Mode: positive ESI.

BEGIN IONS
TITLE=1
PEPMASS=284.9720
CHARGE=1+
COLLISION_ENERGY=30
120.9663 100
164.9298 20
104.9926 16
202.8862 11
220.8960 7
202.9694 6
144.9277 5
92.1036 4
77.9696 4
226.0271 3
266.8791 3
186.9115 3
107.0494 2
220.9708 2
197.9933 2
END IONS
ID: Reads as inorganic or metal-containing ion. Confidence 0.80. Retention time: 27 s.

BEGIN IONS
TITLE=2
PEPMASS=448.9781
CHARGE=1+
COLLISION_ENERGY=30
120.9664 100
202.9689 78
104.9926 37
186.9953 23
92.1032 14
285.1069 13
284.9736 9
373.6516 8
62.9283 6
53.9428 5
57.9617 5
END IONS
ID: Reads as inorganic or metal-containing ion. Confidence 0.80. Retention time: 28 s.

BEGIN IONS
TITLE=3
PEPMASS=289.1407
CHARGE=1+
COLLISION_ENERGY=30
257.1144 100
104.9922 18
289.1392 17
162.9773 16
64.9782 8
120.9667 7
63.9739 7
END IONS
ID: Best ion formula, uncertain: C15H22NaO4+. Retention time: 29 s.

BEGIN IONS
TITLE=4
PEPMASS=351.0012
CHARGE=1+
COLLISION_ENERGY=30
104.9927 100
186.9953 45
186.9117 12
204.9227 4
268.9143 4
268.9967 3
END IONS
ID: Reads as salt cluster ion (C8H12O8Na5+). Confidence 0.97. Retention time: 29 s.

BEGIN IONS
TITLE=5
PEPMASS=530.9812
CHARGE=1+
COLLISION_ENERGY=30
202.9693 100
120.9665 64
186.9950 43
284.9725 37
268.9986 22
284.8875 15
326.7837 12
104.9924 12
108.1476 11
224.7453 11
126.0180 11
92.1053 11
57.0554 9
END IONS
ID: Reads as inorganic or metal-containing ion. Confidence 0.80. Retention time: 29 s.

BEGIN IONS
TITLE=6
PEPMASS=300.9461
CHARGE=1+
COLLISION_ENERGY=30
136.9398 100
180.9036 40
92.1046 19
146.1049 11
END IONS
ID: Reads as inorganic or metal-containing ion. Confidence 0.65. The spectrum may be mixed. Retention time: 30 s.

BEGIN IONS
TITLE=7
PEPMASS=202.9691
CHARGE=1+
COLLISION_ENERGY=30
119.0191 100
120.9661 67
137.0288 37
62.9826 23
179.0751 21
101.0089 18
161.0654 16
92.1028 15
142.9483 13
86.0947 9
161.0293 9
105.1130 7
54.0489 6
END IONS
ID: Reads as salt cluster ion (C2H6O6PNa2+). A better scan would help confirm this. Confidence 0.95. Retention time: 30 s.

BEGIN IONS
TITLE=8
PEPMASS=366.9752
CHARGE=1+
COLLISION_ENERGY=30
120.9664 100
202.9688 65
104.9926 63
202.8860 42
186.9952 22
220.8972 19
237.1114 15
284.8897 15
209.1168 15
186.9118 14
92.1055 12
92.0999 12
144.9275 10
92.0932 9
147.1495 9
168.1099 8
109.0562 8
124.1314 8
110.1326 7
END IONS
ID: Reads as salt cluster ion (C6H12O10PNa4+). Confidence 0.93. Retention time: 30 s.

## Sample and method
Organism or sample type: Homo sapiens
Mass spectrometer: Thermo Q Exactive Orbitrap
Study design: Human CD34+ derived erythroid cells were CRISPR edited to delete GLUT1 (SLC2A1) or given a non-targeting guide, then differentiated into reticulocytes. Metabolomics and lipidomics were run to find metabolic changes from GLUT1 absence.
Material: cultured CD34+-derived reticulocytes
Extract: MeOH:MeCN:H2O (5:3:2)
Method: lipidomics, positive mode
Data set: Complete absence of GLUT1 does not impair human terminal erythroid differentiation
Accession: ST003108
